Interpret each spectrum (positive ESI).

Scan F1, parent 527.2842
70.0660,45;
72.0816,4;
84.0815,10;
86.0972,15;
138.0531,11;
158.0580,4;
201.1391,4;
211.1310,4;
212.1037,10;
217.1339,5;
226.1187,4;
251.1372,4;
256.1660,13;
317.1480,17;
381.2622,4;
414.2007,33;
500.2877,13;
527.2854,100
[M+Na]+ of C26H40N4O6; a weak lead is CCC(C)C(NC(=O)C1CCCN1C(=O)C(NC(=O)C(N)Cc1ccc(O)cc1)C(C)CC)C(=O)O or something close to it. Another ion of the same compound would help confirm this. Confidence 0.51. tR 8.5 min.
Peaks:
- 70.0660 C4H8N+
- 72.0816 C4H10N+
- 84.0815 C5H10N+
- 86.0972 C5H12N+
- 138.0531 C5H9NNaO2+
- 158.0580 C8H9NNaO+
- 201.1391 C13H17N2+
- 211.1310 C10H20NaO3+
- 212.1037 C9H14N3O3+
- 217.1339 C13H17N2O+
- 251.1372 C11H20N2NaO3+
- 256.1660 C12H22N3O3+
- 317.1480 C15H22N2NaO4+
- 414.2007 C20H29N3NaO5+ loss of C6H11NO
- 527.2854 precursor

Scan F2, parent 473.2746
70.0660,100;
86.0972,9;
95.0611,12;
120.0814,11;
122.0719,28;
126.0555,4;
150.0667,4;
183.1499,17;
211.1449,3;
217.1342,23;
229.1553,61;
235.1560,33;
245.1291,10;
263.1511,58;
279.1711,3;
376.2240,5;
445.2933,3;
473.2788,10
By mass alone: 122.0719 C6H8N3+, 120.0814 C8H10N+, 95.0611 C5H7N2+, 86.0972 C5H12N+. tR 8.6 min.

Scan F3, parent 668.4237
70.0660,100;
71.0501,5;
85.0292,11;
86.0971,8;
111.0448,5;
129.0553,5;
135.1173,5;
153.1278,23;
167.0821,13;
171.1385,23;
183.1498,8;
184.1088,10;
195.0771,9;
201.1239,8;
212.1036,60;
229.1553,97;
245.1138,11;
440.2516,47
Tentative composition C33H58N5O9+. Confidence 0.63. tR 8.6 min.
Peaks:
- 70.0660 C4H8N+
- 71.0501 C4H7O+
- 85.0292 C4H5O2+
- 86.0971 C5H12N+
- 111.0448 C6H7O2+
- 129.0553 C6H9O3+
- 135.1173 C10H15+
- 153.1278 C10H17O+
- 167.0821 C8H11N2O2+
- 171.1385 C10H19O2+
- 183.1498 C10H19N2O+
- 184.1088 C8H14N3O2+
- 195.0771 C9H11N2O3+
- 201.1239 C9H17N2O3+
- 212.1036 C9H14N3O3+
- 229.1553 C11H21N2O3+
- 245.1138 C10H17N2O5+
- 440.2516 C20H34N5O6+

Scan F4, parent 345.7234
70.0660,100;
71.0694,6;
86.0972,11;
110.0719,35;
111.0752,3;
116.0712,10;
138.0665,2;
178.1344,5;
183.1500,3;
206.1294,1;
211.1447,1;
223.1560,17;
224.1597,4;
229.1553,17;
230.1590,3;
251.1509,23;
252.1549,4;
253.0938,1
By mass alone: 116.0712 C5H10NO2+, 110.0719 C5H8N3+, 86.0972 C5H12N+. Often a marker: 110.0719 (histidine immonium); isomers are possible. tR 8.8 min.

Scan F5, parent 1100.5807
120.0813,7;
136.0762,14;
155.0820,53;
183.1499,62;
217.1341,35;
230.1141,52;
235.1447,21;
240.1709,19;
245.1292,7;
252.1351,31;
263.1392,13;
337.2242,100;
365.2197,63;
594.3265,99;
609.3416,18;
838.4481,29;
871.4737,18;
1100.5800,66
[M+H]+ of C55H77N11O13; a weak lead is CCC(C)C(NC(=O)C1CCCN1C(=O)CNC(=O)C1CCCN1C(=O)C(Cc1ccccc1)NC(=O)C1CCCN1C(=O)C(Cc1ccc(O)cc1)NC(=O)C(N)C(C)C)C(=O)N1CCCC1C(=O)NC(CC(N)=O)C(=O)O or something close to it. Likely class: Carboxylic acids and derivatives. Confidence 0.51. tR 8.9 min.
Chance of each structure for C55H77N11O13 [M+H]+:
- 0.20 CCC(C)C(NC(=O)C1CCCN1C(=O)CNC(=O)C1CCCN1C(=O)C(Cc1ccccc1)NC(=O)C1CCCN1C(=O)C(Cc1ccc(O)cc1)NC(=O)C(N)C(C)C)C(=O)N1CCCC1C(=O)NC(CC(N)=O)C(=O)O
- 0.80 none of these
Peaks:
- 120.0813 C8H10N+
- 136.0762 C8H10NO+
- 155.0820 C7H11N2O2+
- 183.1499 C10H19N2O+
- 217.1341 C13H17N2O+
- 230.1141 C9H16N3O4+
- 235.1447 C13H19N2O2+
- 240.1709 C12H22N3O2+
- 245.1292 C14H17N2O2+
- 252.1351 C12H18N3O3+
- 263.1392 C14H19N2O3+
- 365.2197 C18H29N4O4+
- 1100.5800 precursor

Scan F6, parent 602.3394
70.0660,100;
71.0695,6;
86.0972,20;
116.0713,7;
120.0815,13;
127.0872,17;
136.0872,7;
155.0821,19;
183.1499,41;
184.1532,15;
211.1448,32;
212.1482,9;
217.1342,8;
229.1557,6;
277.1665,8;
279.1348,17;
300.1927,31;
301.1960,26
Likely formula C30H44N6O7 ([M+H]+, ion C30H45N6O7+). The selected precursor is its M+1 isotope peak. Confidence 0.82. tR 9.0 min.

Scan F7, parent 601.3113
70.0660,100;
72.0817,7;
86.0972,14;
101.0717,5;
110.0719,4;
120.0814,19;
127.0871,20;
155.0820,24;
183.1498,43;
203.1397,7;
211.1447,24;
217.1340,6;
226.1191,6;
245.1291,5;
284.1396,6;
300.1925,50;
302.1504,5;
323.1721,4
By mass alone: 155.0820 C7H11N2O2+, 127.0871 C6H11N2O+, 120.0814 C8H10N+, 86.0972 C5H12N+. Often a marker: 120.0814 (phenylalanine immonium); isomers are possible. tR 9.0 min.

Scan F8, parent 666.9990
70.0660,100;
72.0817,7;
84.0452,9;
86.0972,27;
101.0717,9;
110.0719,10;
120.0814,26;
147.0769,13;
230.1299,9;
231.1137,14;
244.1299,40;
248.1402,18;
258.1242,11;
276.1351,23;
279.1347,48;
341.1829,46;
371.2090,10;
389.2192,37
By mass alone: 147.0769 C5H11N2O3+, 120.0814 C8H10N+, 110.0719 C5H8N3+, 101.0717 C4H9N2O+, 86.0972 C5H12N+, 84.0452 C4H6NO+. Often a marker: 120.0814 (phenylalanine immonium), 86.0972 (leucine or isoleucine immonium); isomers are possible. tR 9.1 min.

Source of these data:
Organism or sample type: Pseudomonas frederiksbergensis
Instrument: Q Exactive
Study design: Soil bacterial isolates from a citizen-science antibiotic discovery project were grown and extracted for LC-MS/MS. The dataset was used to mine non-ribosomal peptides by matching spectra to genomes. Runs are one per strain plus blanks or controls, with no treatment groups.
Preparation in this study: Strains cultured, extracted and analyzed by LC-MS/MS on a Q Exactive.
Sample metadata: strain: OS210
Dataset: Tiny Earth JGI strains Batch 1
Keywords: Tiny Earth, JGI, Antibiotic Discovery
MassIVE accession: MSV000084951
